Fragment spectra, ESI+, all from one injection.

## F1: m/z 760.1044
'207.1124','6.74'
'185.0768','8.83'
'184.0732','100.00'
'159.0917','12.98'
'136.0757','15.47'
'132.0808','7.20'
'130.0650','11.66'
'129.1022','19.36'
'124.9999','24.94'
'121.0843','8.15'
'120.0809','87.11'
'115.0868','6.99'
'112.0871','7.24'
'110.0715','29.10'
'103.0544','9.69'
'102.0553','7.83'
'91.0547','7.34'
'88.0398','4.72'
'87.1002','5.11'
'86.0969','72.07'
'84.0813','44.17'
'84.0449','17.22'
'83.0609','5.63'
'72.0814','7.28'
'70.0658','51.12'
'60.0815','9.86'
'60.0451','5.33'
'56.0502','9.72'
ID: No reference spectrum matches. No confident formula. By mass alone: 159.0917 C10H11N2+, 136.0757 C8H10NO+, 132.0808 C9H10N+, 130.0650 C9H8N+, 129.1022 C6H13N2O+, 120.0809 C8H10N+, 115.0868 C5H11N2O+, 112.0871 C5H10N3+, 110.0715 C5H8N3+, 103.0544 C8H7+, 102.0553 C4H8NO2+, 91.0547 C7H7+, 86.0969 C5H12N+, 84.0813 C5H10N+, 84.0449 C4H6NO+, 83.0609 C4H7N2+, 72.0814 C4H10N+, 70.0658 C4H8N+, 60.0815 C3H10N+, 60.0451 C2H6NO+, 56.0502 C3H6N+. Often a marker: 136.0757 (tyrosine immonium), 120.0809 (phenylalanine immonium), 110.0715 (histidine immonium); isomers are possible. RT 5.4 min.

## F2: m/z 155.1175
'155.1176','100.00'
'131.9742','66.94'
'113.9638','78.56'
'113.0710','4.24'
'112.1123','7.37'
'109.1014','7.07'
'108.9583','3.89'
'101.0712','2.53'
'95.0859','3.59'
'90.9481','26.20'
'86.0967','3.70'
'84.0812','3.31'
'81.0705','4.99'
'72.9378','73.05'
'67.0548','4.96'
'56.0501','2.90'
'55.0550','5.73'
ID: Composition C8H15N2O+; not identified further. Another ion of the same compound would help confirm this. Much of the strong signal is not assigned to this ion. RT 5.5 min.

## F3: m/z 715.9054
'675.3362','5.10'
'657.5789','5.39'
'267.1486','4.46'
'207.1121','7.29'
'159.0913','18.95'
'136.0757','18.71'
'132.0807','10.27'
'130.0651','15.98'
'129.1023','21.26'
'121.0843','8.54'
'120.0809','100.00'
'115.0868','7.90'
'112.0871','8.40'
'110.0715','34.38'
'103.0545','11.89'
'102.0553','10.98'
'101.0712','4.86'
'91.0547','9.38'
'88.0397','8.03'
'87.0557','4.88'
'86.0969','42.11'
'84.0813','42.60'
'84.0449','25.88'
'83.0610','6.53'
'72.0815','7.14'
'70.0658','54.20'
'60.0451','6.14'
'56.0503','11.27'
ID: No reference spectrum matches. No confident formula. By mass alone: 136.0757 C8H10NO+, 132.0807 C9H10N+, 130.0651 C9H8N+, 129.1023 C6H13N2O+, 120.0809 C8H10N+, 115.0868 C5H11N2O+, 112.0871 C5H10N3+, 110.0715 C5H8N3+, 103.0545 C8H7+, 102.0553 C4H8NO2+, 91.0547 C7H7+, 88.0397 C3H6NO2+, 86.0969 C5H12N+, 84.0813 C5H10N+, 84.0449 C4H6NO+, 83.0610 C4H7N2+, 72.0815 C4H10N+, 70.0658 C4H8N+, 60.0451 C2H6NO+. Often a marker: 136.0757 (tyrosine immonium), 130.0651 (indole methylene), 120.0809 (phenylalanine immonium); isomers are possible. RT 5.5 min.

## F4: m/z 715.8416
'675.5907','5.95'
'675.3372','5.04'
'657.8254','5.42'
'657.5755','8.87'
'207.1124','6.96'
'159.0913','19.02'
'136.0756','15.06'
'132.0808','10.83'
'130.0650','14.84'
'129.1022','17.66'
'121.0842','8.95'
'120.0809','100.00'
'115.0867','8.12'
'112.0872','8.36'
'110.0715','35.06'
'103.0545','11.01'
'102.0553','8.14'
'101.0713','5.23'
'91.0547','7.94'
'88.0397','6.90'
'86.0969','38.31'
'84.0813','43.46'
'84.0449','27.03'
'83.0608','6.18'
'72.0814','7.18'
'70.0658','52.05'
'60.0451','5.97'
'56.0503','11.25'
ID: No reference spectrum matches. No confident formula. By mass alone: 132.0808 C9H10N+, 130.0650 C9H8N+, 129.1022 C6H13N2O+, 120.0809 C8H10N+, 115.0867 C5H11N2O+, 112.0872 C5H10N3+, 110.0715 C5H8N3+, 103.0545 C8H7+, 102.0553 C4H8NO2+, 101.0713 C4H9N2O+, 91.0547 C7H7+, 88.0397 C3H6NO2+, 86.0969 C5H12N+, 84.0813 C5H10N+, 84.0449 C4H6NO+, 83.0608 C4H7N2+, 72.0814 C4H10N+, 70.0658 C4H8N+, 60.0451 C2H6NO+. Often a marker: 120.0809 (phenylalanine immonium), 110.0715 (histidine immonium), 86.0969 (leucine or isoleucine immonium); isomers are possible. RT 5.5 min.

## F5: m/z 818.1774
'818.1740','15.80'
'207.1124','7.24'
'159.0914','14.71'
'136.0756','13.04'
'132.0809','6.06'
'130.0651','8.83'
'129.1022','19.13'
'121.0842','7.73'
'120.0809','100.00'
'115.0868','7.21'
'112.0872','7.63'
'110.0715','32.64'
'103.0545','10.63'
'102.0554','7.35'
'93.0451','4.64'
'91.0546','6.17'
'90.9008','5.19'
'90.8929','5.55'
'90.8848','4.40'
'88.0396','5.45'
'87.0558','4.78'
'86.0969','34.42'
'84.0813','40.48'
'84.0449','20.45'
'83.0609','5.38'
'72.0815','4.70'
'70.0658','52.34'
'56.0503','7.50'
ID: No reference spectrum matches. No confident formula. By mass alone: 136.0756 C8H10NO+, 132.0809 C9H10N+, 130.0651 C9H8N+, 129.1022 C6H13N2O+, 120.0809 C8H10N+, 115.0868 C5H11N2O+, 112.0872 C5H10N3+, 110.0715 C5H8N3+, 103.0545 C8H7+, 102.0554 C4H8NO2+, 91.0546 C7H7+, 88.0396 C3H6NO2+, 86.0969 C5H12N+, 84.0813 C5H10N+, 84.0449 C4H6NO+, 83.0609 C4H7N2+, 70.0658 C4H8N+. Often a marker: 120.0809 (phenylalanine immonium), 110.0715 (histidine immonium), 86.0969 (leucine or isoleucine immonium); isomers are possible. RT 5.6 min.

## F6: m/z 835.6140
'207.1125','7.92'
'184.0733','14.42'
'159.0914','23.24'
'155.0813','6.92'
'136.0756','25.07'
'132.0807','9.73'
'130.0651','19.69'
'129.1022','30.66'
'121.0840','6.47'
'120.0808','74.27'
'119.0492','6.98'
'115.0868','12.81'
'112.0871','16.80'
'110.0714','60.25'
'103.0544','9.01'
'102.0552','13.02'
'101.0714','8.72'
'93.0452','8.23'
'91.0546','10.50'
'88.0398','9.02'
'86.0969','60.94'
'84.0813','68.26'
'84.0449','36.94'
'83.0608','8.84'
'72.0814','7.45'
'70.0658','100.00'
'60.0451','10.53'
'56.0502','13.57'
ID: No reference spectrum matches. No confident formula. By mass alone: 132.0807 C9H10N+, 130.0651 C9H8N+, 129.1022 C6H13N2O+, 120.0808 C8H10N+, 115.0868 C5H11N2O+, 112.0871 C5H10N3+, 110.0714 C5H8N3+, 103.0544 C8H7+, 102.0552 C4H8NO2+, 101.0714 C4H9N2O+, 93.0452 C5H5N2+, 91.0546 C7H7+, 88.0398 C3H6NO2+, 86.0969 C5H12N+, 84.0813 C5H10N+, 84.0449 C4H6NO+, 83.0608 C4H7N2+, 72.0814 C4H10N+, 70.0658 C4H8N+, 60.0451 C2H6NO+, 56.0502 C3H6N+. Often a marker: 130.0651 (indole methylene), 120.0808 (phenylalanine immonium), 110.0714 (histidine immonium); isomers are possible. RT 5.7 min.

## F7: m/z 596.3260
'596.3254','100.00' "C32H46N5O4S+ precursor"
'410.2422','1.32'
'392.2331','1.80'
'312.1358','1.89' "C17H18N3O3+"
'285.1960','6.91' "C18H25N2O+"
'284.1423','14.98' "C18H20O3+•"
'268.1689','10.82'
'266.1315','2.28'
'250.1585','26.95' "C10H24N3O2S+"
'213.0688','15.14'
'195.0585','1.63'
'187.0897','17.09' "C8H15N2OS+"
'169.0791','4.96' "C8H13N2S+"
'156.0476','13.56' "C7H10NOS+"
'155.0271','42.14' "C6H7N2OS+"
'140.0528','1.35'
'138.0369','5.25' "C7H8NS+"
'129.0700','2.85' "C10H9+"
'120.0809','8.29' "C8H10N+"
'117.0701','11.45' "C9H9+"
'116.0166','17.43' "C4H6NOS+"
'105.0702','3.49' "C8H9+"
'98.0604','1.41'
'98.0062','20.53' "C4H4NS+"
'91.0546','7.65' "C7H7+"
'70.9956','2.04' "C3H3S+"
ID: [M+H]+ of C32H45N5O4S; best candidate, uncertain: CC(C)C(NC(=O)N(C)Cc1csc(C(C)(C)O)n1)C(=O)NC(Cc1ccccc1)CC(O)C(N)Cc1ccccc1. RT 5.7 min.
Possible structures for C32H45N5O4S [M+H]+ (probability): CC(C)C(NC(=O)N(C)Cc1csc(C(C)(C)O)n1)C(=O)NC(Cc1ccccc1)CC(O)C(N)Cc1ccccc1 0.52 | CC(C)C1=NC(CN(C)C(=O)NC(C(=O)NC(Cc2ccccc2)CC(O)C(N)Cc2ccccc2)C(C)C)=CS1=O 0.04 | CC(C)c1scc(CN(C)C(=O)NC(C(=O)NC(Cc2ccccc2)CC(O)C(N)Cc2ccccc2)C(C)C)[n+]1[O-] 0.03 | not listed 0.41

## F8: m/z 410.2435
'410.2425','100.00' "C24H32N3O3+ precursor"
'392.2320','22.64'
'374.2225','5.04' "C24H28N3O+ (loss of 2 H2O)"
'346.2266','4.66' "C20H30N2O3+•"
'251.1426','1.71'
'250.1585','20.42'
'233.1318','1.87'
'229.1702','1.71' "C15H21N2+ (loss of C9H11NO3)"
'218.2231','1.13'
'217.1338','1.32'
'214.1110','1.09'
'175.1245','1.10'
'159.1046','2.30'
'158.0963','1.83' "C11H12N+"
'157.1026','1.47'
'155.0851','3.73' "C12H11+"
'146.0963','10.72' "C10H12N+"
'146.0601','1.62' "C9H8NO+"
'145.1004','1.29'
'143.0812','16.47' "C6H11N2O2+"
'129.0699','13.77' "C10H9+"
'120.0810','2.91' "C8H10N+"
'117.0700','16.56' "C9H9+"
'115.0866','1.99' "C5H11N2O+"
'105.0701','17.14' "C8H9+"
'101.0347','1.67' "C3H5N2O2+"
'91.0546','33.33' "C7H7+"
'72.0814','6.61' "C4H10N+"
ID: C24H32N3O3+; most likely C24H31N3O3 as [M+H]+. No structure assigned. RT 5.7 min.

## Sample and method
Organism or sample type: Homo sapiens
Study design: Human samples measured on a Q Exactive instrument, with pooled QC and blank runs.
Run details: method: Q Exactive
Dataset: data grenoble-08-06-2020-blabla
Tags: chu
